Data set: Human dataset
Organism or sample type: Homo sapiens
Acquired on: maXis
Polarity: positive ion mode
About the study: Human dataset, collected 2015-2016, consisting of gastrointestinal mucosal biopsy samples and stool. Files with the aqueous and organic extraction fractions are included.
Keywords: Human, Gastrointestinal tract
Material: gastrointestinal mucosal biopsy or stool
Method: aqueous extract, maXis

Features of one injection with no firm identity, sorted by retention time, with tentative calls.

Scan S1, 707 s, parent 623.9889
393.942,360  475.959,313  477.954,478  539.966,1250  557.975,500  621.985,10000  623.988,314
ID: Reads as inorganic or metal-containing ion.

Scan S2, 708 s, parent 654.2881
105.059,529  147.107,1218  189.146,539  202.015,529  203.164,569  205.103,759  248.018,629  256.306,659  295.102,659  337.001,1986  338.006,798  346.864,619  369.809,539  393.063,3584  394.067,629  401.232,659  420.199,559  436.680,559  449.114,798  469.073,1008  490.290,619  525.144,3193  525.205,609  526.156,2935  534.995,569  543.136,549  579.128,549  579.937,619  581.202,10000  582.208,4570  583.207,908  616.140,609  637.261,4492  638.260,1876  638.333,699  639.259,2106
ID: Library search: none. Formula candidates: C27H48N3O13S+, score 0.08. Losses from the precursor: NH3 to 637.261.

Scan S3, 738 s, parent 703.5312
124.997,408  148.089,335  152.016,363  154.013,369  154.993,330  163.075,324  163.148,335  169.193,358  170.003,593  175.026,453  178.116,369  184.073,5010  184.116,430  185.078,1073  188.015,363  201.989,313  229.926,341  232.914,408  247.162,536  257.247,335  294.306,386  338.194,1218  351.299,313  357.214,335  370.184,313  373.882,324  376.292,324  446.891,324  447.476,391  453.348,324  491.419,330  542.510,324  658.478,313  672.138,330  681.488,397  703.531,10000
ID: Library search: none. No formula scored well. Fragments with one fitting formula: 163.148 C12H19+, 154.013 C6H4NO4+.

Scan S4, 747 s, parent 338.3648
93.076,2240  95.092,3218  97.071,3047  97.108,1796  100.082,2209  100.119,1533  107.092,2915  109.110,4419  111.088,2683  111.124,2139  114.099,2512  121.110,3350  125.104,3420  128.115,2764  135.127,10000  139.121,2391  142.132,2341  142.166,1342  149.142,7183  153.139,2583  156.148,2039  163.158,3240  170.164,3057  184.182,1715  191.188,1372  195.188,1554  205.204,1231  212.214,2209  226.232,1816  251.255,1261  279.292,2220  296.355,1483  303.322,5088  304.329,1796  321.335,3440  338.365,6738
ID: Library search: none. No formula scored well. Losses from the precursor: C2H2O to 296.355, C3H9N to 279.292.

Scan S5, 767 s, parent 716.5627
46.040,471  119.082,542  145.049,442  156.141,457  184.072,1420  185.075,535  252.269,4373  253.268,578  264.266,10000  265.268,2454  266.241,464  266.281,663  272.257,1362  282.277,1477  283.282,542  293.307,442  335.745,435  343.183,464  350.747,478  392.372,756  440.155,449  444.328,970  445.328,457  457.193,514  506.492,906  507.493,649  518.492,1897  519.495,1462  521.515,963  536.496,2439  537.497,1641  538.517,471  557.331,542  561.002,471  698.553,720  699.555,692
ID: Composition C40H78NO9+; not identified further. A better scan would help confirm this.

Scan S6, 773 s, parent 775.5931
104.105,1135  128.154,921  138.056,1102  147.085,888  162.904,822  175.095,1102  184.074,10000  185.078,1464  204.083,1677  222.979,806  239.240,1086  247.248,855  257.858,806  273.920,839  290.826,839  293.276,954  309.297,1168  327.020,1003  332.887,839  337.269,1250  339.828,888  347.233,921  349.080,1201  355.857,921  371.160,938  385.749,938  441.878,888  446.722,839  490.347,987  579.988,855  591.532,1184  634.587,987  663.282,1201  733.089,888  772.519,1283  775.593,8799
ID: Likely the lipid PC 34:2 (C42H80NO8P, [M+NH4]+).

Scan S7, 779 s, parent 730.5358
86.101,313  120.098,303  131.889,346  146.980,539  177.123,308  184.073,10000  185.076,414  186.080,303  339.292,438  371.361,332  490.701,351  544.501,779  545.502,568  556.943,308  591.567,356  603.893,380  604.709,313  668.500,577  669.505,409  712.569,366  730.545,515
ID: Main product ions: 668.500 C38H71NO6P+, 184.073 C5H15NO4P+. Ion C40H77NO8P+, likely [M+H]+ of C40H76NO8P; structure open. Class: Glycerophospholipids.

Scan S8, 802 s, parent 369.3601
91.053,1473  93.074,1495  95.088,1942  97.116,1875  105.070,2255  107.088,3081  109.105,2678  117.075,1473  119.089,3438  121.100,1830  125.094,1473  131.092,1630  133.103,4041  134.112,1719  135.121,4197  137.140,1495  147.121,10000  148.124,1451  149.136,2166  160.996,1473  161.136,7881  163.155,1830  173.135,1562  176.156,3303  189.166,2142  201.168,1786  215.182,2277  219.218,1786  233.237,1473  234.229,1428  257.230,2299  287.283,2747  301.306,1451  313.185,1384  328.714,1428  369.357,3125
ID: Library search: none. No formula scored well. Fragments with one fitting formula: 163.155 C6H19N4O+, 105.070 C8H9+.

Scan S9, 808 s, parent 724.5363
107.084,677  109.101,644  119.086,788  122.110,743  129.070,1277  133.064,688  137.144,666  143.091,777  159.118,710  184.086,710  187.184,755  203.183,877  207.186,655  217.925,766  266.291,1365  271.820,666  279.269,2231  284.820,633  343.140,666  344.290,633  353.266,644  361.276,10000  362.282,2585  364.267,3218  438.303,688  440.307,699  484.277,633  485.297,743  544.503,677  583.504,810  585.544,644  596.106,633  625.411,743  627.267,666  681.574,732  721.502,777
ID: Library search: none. No formula scored well. Fragments with one fitting formula: 129.070 C10H9+, 119.086 C9H11+, 109.101 C8H13+.
